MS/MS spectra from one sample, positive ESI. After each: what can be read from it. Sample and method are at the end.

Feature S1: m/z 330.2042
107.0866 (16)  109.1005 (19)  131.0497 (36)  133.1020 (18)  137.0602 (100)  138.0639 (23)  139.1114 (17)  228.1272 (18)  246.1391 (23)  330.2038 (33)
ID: Ion formula probably C18H29NNaO3+. (p = 0.66). Retention time: 6.5 min.
Candidates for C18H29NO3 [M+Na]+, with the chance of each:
Dihydrocapsaicin, COc1cc(CNC(=O)CCCCCCC(C)C)ccc1O (0.36)
n-vanillyldecanamide, CCCCCCCCCC(=O)NCc1ccc(O)c(OC)c1 (0.07)
N-[(4-hydroxy-3-methoxyphenyl)methyl]-7-methylnonanamide, CCC(C)CCCCCC(=O)NCc1ccc(O)c(OC)c1 (0.06)
not listed (0.51)
Annotated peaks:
107.0866 C8H11+
109.1005 C8H13+
131.0497 C9H7O+
133.1020 C10H13+
137.0602 C8H9O2+
139.1114 C9H15O+
330.2038 precursor

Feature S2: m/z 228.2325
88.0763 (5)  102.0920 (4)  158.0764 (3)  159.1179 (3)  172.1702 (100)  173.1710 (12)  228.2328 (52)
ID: Tentatively N-butyldecanamide, CCCCCCCCCC(=O)NCCCC or a related isomer (C14H29NO, [M+H]+). Likely class: Fatty Acyls. (p = 0.50). Retention time: 7.1 min.
Candidates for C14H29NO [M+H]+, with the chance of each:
N-butyldecanamide, CCCCCCCCCC(=O)NCCCC (0.23)
not listed (0.77)
Annotated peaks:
88.0763 C4H10NO+
102.0920 C5H12NO+
172.1702 C10H22NO+ loss of C4H8
228.2328 precursor

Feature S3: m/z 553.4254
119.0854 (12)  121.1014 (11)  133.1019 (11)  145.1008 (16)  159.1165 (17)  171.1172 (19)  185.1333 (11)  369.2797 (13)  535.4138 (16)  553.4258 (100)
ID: Ion formula probably C36H57O4+. (p = 0.69). Retention time: 6.8 min.
Annotated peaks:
119.0854 C9H11+
121.1014 C9H13+
133.1019 C10H13+
145.1008 C11H13+
159.1165 C12H15+
171.1172 C13H15+
185.1333 C14H17+
369.2797 C25H37O2+
535.4138 C36H55O3+ loss of H2O
553.4258 precursor

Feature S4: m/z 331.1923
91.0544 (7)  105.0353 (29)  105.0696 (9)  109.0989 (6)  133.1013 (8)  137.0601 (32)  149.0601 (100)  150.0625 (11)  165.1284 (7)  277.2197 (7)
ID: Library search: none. Formula: undetermined. Low-mass fragments fit 165.1284 C11H17O+, 133.1013 C10H13+, 105.0696 C8H9+, 91.0544 C7H7+. Retention time: 6.6 min.

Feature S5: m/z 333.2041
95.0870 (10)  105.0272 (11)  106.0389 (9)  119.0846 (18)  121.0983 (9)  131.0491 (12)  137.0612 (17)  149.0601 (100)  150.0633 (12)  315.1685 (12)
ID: Ion formula probably C18H30NaO4+. This scan alone may not settle the call. (p = 0.74). Retention time: 6.8 min.
Annotated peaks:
131.0491 C9H7O+
149.0601 C9H9O2+

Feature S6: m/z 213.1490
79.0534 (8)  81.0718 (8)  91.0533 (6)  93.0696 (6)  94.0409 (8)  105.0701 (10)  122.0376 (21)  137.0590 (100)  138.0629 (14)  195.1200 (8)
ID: Ion formula probably C12H21O3+. The call may need more than this one scan. Some main peaks are unassigned, so the spectrum may be mixed. Retention time: 6.5 min.

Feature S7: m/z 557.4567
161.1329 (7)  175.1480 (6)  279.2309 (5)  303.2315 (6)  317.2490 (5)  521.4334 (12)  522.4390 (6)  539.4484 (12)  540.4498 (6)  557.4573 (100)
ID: Ion formula probably C36H61O4+. (p = 0.81). Retention time: 7.1 min.
Annotated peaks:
161.1329 C12H17+
175.1480 C13H19+
303.2315 C20H31O2+
317.2490 C21H33O2+
539.4484 C36H59O3+ loss of H2O
557.4573 precursor

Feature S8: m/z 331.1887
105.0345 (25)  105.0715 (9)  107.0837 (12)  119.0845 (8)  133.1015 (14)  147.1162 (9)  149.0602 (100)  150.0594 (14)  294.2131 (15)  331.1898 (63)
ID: Tentatively 2-(2-heptoxyethoxy)ethyl benzoate, CCCCCCCOCCOCCOC(=O)c1ccccc1 (C18H28O4, [M+Na]+). (p = 0.60). Retention time: 6.6 min.
Candidates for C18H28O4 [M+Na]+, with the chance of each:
2-(2-heptoxyethoxy)ethyl benzoate, CCCCCCCOCCOCCOC(=O)c1ccccc1 (0.60)
not listed (0.40)
Annotated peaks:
105.0345 C7H5O+
133.1015 C10H13+
147.1162 C11H15+
149.0602 C9H9O2+
331.1898 precursor

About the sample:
Source given for the study: food metagenome
Instrument: maXis
Preparation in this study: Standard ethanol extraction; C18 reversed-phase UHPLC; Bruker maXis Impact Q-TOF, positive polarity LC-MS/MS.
Study design: Global FoodOmics survey of metabolites in many fruits and vegetables, extracted with ethanol. Each run is a different food item, with no experimental treatment groups, plus blanks and a standard mix.
Sample: material: grape; extract: ethanol; method: C18 RP-UHPLC, positive mode, maXis Impact
Dataset: GFOP - Food - Plate12 fruit vegetable
Tags: Global FoodOmics, food, fruit, vegetable, GFOP, metabolome
Accession: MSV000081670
